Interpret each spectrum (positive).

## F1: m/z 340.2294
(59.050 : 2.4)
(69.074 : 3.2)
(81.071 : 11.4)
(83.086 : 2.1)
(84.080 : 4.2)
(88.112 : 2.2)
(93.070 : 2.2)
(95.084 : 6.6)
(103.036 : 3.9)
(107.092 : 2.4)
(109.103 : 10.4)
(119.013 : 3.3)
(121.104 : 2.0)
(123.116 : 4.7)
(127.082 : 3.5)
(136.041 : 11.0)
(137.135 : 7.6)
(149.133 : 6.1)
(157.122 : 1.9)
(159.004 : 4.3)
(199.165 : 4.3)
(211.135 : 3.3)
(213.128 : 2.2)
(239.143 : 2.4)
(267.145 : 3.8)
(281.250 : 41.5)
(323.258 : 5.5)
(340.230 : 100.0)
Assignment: Candidate ion formulas, none certain: C19H34NO2S+ 0.10. Fragments with one fitting formula: 149.133 C11H17+, 93.070 C7H9+, 88.112 C5H14N+, 84.080 C5H10N+, 83.086 C6H11+, 59.050 C3H7O+. Observed at 112 s.

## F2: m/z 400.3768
(88.114 : 4.6)
(271.154 : 8.1)
(311.294 : 71.0) = C20H39O2+ loss of C4H11NO
(347.330 : 5.4) = C24H43O+ loss of 2 H2O + NH3
(365.347 : 3.0)
(383.267 : 4.3)
(383.293 : 5.4)
(400.379 : 100.0) = C24H50NO3+ (precursor)
Assignment: Composition C24H50NO3+; not identified further. A better scan would help confirm this. (p = 0.91). Observed at 191 s.

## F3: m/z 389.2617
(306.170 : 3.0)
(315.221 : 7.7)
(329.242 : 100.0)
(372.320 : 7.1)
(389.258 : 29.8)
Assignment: Candidate ion formulas, none certain: C19H37N2O6+ 0.18. Losses from the precursor: C2H4O2 to 329.242. Observed at 186 s.

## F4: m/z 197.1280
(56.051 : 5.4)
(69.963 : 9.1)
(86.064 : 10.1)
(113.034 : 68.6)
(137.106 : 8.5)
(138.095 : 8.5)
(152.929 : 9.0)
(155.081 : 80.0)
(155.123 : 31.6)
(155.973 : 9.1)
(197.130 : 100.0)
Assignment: Losses from the precursor: C3H6 to 155.081. Fragments with one fitting formula: 113.034 C4H5N2O2+. Observed at 209 s.

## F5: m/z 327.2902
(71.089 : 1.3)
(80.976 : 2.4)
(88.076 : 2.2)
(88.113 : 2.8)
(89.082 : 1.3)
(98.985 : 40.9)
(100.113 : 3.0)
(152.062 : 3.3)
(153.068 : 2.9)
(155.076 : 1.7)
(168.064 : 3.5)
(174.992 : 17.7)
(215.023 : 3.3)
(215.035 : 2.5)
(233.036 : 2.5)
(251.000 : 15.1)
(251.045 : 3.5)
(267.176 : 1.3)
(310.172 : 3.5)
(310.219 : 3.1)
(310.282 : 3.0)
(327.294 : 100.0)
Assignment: Fragments with one fitting formula: 100.113 C6H14N+, 88.113 C5H14N+, 88.076 C4H10NO+. Observed at 180 s.

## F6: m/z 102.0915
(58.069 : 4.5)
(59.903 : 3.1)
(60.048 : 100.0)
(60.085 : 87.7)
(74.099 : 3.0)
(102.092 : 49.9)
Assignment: Tentative composition C5H12NO+. Observed at 206 s.

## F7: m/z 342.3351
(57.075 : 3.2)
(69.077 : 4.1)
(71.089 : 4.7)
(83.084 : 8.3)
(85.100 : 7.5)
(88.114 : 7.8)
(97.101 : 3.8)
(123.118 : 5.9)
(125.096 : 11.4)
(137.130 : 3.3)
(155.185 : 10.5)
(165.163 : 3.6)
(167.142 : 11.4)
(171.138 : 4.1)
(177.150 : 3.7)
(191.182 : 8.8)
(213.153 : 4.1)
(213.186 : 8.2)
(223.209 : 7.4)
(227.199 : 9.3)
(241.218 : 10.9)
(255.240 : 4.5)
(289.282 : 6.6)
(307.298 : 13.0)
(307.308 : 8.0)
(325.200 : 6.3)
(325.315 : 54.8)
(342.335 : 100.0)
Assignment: Tentative composition C21H44NO2+. Observed at 230 s.

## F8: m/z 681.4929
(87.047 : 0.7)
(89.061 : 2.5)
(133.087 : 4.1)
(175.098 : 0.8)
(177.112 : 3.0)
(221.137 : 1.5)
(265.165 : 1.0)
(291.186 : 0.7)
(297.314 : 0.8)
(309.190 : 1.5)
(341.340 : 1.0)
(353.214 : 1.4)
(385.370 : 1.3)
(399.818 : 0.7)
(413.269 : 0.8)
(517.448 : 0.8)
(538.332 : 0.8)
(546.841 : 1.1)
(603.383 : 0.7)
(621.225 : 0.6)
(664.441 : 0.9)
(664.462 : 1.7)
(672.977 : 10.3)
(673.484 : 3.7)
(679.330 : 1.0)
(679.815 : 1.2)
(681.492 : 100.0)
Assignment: Fragments with one fitting formula: 133.087 C6H13O3+, 89.061 C4H9O2+. Observed at 203 s.

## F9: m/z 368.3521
(83.092 : 3.0)
(88.115 : 2.1)
(214.158 : 3.1)
(280.081 : 2.5)
(281.162 : 6.5)
(308.303 : 3.9)
(309.280 : 70.0) = C20H37O2+ loss of C3H9N
(333.279 : 2.2)
(351.229 : 2.2)
(351.310 : 4.2)
(351.327 : 9.6) = C23H43O2+ loss of NH3
(368.355 : 100.0) = C23H46NO2+ (precursor)
Assignment: Tentative composition C23H46NO2+. A better scan would help confirm this. (p = 0.60). Observed at 175 s.

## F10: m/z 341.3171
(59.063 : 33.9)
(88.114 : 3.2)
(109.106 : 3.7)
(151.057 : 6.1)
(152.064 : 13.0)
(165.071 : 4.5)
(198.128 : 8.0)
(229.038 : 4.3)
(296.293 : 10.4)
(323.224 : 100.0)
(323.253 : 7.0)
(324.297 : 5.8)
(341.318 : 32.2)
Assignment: Tentative composition C20H41N2O2+. Another ion of the same compound would help confirm this. Observed at 183 s.

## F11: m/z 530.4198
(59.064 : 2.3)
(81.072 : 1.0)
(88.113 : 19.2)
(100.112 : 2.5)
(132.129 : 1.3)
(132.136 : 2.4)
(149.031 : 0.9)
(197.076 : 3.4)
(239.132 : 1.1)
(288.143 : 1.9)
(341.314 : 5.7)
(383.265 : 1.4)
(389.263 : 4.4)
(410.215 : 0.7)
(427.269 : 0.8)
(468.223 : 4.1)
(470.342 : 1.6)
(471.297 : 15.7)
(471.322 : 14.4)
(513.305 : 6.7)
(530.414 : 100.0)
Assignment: Fragments with one fitting formula: 100.112 C6H14N+, 88.113 C5H14N+. Observed at 179 s.

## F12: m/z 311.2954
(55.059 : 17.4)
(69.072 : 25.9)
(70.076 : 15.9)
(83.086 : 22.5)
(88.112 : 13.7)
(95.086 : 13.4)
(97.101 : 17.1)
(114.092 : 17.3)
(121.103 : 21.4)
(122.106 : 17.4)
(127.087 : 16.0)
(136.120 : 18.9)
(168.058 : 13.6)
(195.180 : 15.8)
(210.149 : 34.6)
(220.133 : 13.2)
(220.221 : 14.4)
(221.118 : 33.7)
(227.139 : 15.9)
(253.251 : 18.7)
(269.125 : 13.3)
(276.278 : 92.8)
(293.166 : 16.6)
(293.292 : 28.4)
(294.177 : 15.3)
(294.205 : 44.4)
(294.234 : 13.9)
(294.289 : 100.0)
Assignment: Fragments with one fitting formula: 97.101 C7H13+, 95.086 C7H11+, 88.112 C5H14N+, 83.086 C6H11+. Observed at 212 s.

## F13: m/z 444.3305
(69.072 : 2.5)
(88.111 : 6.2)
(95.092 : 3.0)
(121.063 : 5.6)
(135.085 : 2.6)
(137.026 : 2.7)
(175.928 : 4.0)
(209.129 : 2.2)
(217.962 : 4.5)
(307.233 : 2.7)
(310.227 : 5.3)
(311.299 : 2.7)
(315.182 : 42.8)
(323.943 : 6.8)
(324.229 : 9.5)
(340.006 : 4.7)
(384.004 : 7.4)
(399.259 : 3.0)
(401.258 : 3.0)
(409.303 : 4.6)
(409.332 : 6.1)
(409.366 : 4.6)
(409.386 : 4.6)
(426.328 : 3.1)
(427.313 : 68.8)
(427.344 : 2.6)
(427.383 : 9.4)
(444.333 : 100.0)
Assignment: Tentative composition C24H46NO6+. The call may need more than this one scan. Observed at 209 s.

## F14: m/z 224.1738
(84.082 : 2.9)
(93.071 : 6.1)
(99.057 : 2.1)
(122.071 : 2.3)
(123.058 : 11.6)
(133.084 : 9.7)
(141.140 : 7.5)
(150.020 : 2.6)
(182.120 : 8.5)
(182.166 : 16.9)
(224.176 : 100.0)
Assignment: Fragments with one fitting formula: 84.082 C5H10N+. Observed at 204 s.

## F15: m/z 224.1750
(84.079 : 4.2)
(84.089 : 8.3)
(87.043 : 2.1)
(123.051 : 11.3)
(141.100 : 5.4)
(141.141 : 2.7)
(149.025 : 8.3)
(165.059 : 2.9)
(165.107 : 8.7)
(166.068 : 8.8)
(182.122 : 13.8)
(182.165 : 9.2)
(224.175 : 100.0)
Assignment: Losses from the precursor: C2H2O to 182.165. Observed at 182 s.

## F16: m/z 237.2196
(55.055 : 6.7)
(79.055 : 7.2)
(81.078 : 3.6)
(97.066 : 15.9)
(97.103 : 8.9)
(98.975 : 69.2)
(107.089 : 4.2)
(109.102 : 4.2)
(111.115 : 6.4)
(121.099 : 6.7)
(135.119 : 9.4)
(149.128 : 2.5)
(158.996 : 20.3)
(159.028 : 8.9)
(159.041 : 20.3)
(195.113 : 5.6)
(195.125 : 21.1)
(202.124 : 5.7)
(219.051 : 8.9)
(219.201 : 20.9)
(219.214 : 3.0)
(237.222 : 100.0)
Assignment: Tentative composition C16H29O+. A better scan would help confirm this. Observed at 129 s.

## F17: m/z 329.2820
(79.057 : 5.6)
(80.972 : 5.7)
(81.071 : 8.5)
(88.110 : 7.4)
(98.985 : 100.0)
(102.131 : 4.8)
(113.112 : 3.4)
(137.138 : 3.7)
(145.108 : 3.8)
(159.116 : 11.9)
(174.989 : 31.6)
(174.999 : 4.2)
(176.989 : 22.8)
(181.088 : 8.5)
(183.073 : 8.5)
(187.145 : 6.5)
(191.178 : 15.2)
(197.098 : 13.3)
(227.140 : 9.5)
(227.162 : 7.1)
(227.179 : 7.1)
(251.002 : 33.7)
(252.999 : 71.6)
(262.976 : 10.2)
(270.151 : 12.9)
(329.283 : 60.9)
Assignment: Fragments with one fitting formula: 159.116 C12H15+, 81.071 C6H9+. Observed at 163 s.

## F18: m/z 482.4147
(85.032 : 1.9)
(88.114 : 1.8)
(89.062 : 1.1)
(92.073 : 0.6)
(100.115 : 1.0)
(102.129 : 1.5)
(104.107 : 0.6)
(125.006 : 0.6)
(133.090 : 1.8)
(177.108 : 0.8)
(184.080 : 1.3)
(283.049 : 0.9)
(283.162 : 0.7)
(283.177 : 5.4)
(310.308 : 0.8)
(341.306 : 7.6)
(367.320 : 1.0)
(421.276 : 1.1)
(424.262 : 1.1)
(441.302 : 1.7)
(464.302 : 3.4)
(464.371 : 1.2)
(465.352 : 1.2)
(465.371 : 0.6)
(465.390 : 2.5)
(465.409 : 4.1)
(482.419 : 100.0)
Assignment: Losses from the precursor: NH3 to 465.390. Fragments with one fitting formula: 104.107 C5H14NO+. Observed at 210 s.

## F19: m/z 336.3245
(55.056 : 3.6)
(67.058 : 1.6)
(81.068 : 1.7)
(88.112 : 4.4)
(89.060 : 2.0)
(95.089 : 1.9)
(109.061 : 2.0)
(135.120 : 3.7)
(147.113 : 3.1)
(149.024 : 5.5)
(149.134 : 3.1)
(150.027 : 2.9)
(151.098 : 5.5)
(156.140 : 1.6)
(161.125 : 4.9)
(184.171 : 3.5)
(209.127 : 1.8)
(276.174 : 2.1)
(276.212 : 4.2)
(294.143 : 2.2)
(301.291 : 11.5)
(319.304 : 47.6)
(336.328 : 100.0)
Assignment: Composition C22H42NO+; not identified further. A better scan would help confirm this. Observed at 222 s.

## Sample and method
Species: Mus musculus
Study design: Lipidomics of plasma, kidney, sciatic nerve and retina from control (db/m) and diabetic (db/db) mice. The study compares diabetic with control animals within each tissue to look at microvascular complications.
Run details: genotype: db/db; enos background: +/+; material: kidney; health: diabetic
Study: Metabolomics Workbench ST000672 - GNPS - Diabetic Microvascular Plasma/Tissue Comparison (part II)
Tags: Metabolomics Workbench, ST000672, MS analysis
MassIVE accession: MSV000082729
